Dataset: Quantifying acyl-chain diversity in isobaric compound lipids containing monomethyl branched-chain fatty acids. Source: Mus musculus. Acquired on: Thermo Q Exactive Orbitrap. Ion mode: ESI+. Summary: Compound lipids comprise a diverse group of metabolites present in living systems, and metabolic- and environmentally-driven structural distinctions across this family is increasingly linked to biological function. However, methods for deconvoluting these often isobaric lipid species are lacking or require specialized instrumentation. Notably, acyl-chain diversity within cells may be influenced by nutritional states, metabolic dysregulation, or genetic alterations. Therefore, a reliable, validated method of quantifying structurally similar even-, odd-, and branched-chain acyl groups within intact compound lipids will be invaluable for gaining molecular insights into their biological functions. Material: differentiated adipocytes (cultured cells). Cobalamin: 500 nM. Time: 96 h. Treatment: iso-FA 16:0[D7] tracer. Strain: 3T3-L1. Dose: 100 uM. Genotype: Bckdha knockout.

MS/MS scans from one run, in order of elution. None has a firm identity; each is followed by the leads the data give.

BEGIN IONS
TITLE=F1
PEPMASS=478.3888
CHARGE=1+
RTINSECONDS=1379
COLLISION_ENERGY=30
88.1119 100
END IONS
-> Ion formula probably C29H52NO4+.

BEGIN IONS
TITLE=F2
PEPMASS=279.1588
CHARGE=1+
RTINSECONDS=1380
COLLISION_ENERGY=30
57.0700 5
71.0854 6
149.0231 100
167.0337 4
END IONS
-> [M+H]+ of C16H22O4; best candidate, uncertain: MEHP, CCCCC(CC)COC(=O)c1ccccc1C(=O)O.
Ranked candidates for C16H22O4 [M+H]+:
- MEHP, CCCCC(CC)COC(=O)c1ccccc1C(=O)O: 0.67
- Octyl hydrogen phthalate, CCCCCCCCOC(=O)c1ccccc1C(=O)O: 0.04
- none of these: 0.29

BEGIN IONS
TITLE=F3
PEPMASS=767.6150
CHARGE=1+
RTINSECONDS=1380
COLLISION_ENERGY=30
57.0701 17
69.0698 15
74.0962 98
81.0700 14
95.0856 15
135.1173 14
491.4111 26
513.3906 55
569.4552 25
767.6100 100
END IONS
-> Main product ions: 569.4552 C37H61O4+, 95.0856 C7H11+, 69.0698 C5H9+, 57.0701 C4H9+. The ion is C47H84NaO6+. Likely class: Glycerolipids.

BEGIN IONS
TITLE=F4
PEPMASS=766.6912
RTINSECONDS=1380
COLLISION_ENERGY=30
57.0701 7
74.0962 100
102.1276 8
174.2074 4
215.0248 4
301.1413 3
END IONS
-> Ion formula probably C47H92NO6+.

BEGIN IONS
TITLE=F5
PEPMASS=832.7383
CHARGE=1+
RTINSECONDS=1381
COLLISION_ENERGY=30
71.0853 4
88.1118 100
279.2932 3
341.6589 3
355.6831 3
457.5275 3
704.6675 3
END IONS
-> Main product ions: 88.1118 C5H14N+, 71.0853 C5H11+. Ion formula probably C52H98NO6+.

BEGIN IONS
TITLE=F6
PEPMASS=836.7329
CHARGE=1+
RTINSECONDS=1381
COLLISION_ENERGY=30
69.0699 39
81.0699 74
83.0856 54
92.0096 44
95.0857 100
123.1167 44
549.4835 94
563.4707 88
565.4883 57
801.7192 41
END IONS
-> Ion formula probably C51H98NO7+.

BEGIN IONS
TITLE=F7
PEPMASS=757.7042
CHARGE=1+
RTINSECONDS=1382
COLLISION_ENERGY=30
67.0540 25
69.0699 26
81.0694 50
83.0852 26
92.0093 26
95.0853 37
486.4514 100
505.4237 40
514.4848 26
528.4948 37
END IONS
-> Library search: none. No confident formula. Fragments with one fitting formula: 95.0853 C7H11+, 83.0852 C6H11+, 81.0694 C6H9+, 69.0699 C5H9+, 67.0540 C5H7+.

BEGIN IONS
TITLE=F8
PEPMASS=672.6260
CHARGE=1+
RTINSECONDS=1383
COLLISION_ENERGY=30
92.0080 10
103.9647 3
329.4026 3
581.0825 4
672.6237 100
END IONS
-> The ion is C42H83NNaO3+. This ion alone may not settle the call.
